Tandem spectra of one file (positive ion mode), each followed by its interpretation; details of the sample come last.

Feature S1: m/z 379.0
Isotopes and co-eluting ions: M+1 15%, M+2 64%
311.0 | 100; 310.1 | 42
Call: Reads as inorganic or metal-containing ion. A better scan would help confirm this. Observed at 1003 s. Energy setting: 35.

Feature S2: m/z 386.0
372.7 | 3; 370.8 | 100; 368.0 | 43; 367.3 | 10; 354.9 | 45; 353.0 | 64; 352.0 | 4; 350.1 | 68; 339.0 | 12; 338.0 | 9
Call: Reads as inorganic or metal-containing ion. A better scan would help confirm this. Observed at 1013 s. Energy setting: 35.

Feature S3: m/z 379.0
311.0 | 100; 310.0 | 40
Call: Reads as inorganic or metal-containing ion. A better scan would help confirm this. Observed at 1008 s. Energy setting: 35.

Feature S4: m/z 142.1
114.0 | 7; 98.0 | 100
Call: Ion formula C6H12N3O+; adduct and structure open. A better scan would help confirm this. Observed at 1004 s. Energy setting: 35.

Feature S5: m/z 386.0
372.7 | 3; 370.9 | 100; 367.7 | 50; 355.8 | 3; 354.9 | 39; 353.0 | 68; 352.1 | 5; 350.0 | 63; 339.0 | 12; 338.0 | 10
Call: Reads as inorganic or metal-containing ion. Observed at 1010 s. Energy setting: 35.

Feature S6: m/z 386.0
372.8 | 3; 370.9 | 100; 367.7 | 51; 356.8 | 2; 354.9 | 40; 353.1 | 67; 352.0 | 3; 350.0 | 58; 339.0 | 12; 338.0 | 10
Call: Reads as inorganic or metal-containing ion. Observed at 1008 s. Energy setting: 35.

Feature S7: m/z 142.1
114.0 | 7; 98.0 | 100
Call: Ion formula probably C6H12N3O+. Observed at 1009 s. Energy setting: 35.

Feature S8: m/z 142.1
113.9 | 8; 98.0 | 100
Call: Ion formula C6H12N3O+; adduct and structure open. A better scan would help confirm this. Observed at 1006 s. Energy setting: 35.

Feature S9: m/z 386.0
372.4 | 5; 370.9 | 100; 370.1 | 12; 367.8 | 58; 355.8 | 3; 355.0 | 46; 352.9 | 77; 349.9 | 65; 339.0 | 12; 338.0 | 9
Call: Reads as inorganic or metal-containing ion. Observed at 1011 s. Energy setting: 35.

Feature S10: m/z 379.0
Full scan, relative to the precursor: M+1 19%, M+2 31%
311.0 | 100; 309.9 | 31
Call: Reads as inorganic or metal-containing ion. A better scan would help confirm this. Observed at 1005 s. Energy setting: 35.

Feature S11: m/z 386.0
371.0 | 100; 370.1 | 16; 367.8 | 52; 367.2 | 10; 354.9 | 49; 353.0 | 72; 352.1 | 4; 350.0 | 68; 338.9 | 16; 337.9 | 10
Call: Reads as inorganic or metal-containing ion. Observed at 1007 s. Energy setting: 35.

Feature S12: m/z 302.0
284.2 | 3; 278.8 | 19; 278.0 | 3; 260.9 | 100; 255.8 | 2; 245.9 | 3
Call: Reads as inorganic or metal-containing ion. Observed at 1006 s. Energy setting: 35.

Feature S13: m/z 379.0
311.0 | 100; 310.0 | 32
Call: Reads as inorganic or metal-containing ion. A better scan would help confirm this. Observed at 1015 s. Energy setting: 35.

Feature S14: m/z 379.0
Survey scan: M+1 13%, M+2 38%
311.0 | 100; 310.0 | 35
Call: Reads as inorganic or metal-containing ion. A better scan would help confirm this. Observed at 1006 s. Energy setting: 35.

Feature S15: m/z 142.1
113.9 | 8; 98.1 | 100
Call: Ion formula C6H12N3O+; adduct and structure open. A better scan would help confirm this. Observed at 1011 s. Energy setting: 35.

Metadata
MS platform: LTQ-FT (Thermo Fisher Scientific)
This injection: blank or medium control
Dataset: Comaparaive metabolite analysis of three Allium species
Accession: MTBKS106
